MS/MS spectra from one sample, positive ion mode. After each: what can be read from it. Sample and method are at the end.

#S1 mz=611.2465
611.247 (999, precursor), 189.053 (391, C9H10NaO3+), 159.042 (332, C8H8NaO2+), 414.166 (167, C21H27NaO7+•), 190.060 (110), 399.142 (54, C20H24NaO7+), 415.169 (47), 111.042 (44, C4H8NaO2+), 160.045 (25), 400.145 (14)
What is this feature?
[M+Na]+ of C31H40O11; a weak lead is COc1cc(CC(CO)C(CO)Cc2cc(OC)c(O)c(OC)c2)ccc1OC(CO)C(O)c1ccc(O)c(CO)c1 or something close to it. RT 12.6 min.

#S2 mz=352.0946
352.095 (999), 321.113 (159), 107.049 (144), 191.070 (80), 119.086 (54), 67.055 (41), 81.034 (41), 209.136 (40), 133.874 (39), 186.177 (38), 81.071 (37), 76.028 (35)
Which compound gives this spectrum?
Fragments with one fitting formula: 119.086 C9H11+, 107.049 C7H7O+, 81.071 C6H9+, 81.034 C5H5O+, 67.055 C5H7+. RT 12.6 min.

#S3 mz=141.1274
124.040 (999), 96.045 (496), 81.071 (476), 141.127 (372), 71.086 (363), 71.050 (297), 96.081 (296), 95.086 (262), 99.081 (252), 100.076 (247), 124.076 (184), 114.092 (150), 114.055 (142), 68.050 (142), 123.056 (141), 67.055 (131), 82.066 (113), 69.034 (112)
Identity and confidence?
Neutral losses: C3H6 to 99.081, C2H6O to 95.086. Fragments with one fitting formula: 99.081 C6H11O+, 96.081 C6H10N+, 95.086 C7H11+, 82.066 C5H8N+, 81.071 C6H9+, 71.050 C4H7O+, 67.055 C5H7+. RT 12.6 min.

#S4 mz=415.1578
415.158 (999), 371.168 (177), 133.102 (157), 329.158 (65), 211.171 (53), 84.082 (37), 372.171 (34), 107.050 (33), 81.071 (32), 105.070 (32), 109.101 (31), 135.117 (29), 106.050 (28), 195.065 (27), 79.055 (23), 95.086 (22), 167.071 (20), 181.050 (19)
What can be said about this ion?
Neutral losses: CO2 to 371.168, C3H2O3 to 329.158. Fragments with one fitting formula: 133.102 C10H13+, 109.101 C8H13+, 107.050 C7H7O+, 106.050 C3H8NO3+, 105.070 C8H9+, 95.086 C7H11+, 84.082 C5H10N+, 81.071 C6H9+, 79.055 C6H7+. Commonly read as 84.082 (lysine or pipecolate immonium), though other structures fit. RT 12.6 min.

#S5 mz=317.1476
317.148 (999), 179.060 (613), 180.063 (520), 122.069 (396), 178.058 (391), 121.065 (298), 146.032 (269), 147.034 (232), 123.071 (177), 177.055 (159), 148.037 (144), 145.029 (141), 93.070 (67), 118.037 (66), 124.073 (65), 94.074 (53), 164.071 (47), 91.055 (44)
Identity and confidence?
Fragments with one fitting formula: 121.065 C8H9O+, 93.070 C7H9+, 91.055 C7H7+. RT 12.6 min.

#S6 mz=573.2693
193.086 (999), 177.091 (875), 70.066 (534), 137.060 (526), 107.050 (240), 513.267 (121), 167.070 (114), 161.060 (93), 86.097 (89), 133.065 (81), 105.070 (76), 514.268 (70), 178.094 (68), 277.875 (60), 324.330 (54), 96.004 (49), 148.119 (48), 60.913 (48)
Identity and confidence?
Fragments with one fitting formula: 107.050 C7H7O+, 105.070 C8H9+, 86.097 C5H12N+. RT 12.6 min.

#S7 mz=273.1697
230.118 (999), 184.112 (645), 91.055 (525, C7H7+), 237.148 (378), 99.081 (345, C6H11O+), 255.157 (345), 81.071 (344, C6H9+), 130.050 (313), 231.121 (283), 95.086 (242, C7H11+), 67.055 (212, C5H7+), 120.066 (204), 103.055 (204, C8H7+), 109.102 (200, C8H13+), 93.071 (197, C7H9+), 107.050 (197, C7H7O+), 219.138 (196, C14H19O2+ loss of 3 H2O), 79.055 (184, C6H7+)
What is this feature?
The ion is C14H25O5+. A better scan would help confirm this. RT 12.6 min.

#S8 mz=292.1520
292.152 (999, precursor), 275.201 (309), 81.071 (121, C6H9+), 93.071 (111, C7H9+), 95.086 (110, C7H11+), 107.086 (106, C8H11+), 79.055 (97, C6H7+), 67.055 (97, C5H7+), 69.071 (88, C5H9+), 105.071 (84, C8H9+), 119.086 (82, C9H11+), 91.055 (78, C7H7+), 149.097 (77, C10H13O+), 121.102 (76, C9H13+), 95.050 (67, C6H7O+), 109.102 (64, C8H13+), 121.065 (64, C8H9O+), 83.086 (59, C6H11+)
Annotation?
C14H23NNaO4+; most likely C14H23NO4 as [M+Na]+. No structure assigned. Another ion of the same compound would help confirm this. RT 12.6 min.

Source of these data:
Organism: Cyrtopodium glutiniferum
Acquired on: Q Exactive Plus
Preparation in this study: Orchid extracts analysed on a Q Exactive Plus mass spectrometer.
Dataset: Cyrtopodium glutiniferum Atlantic Forest
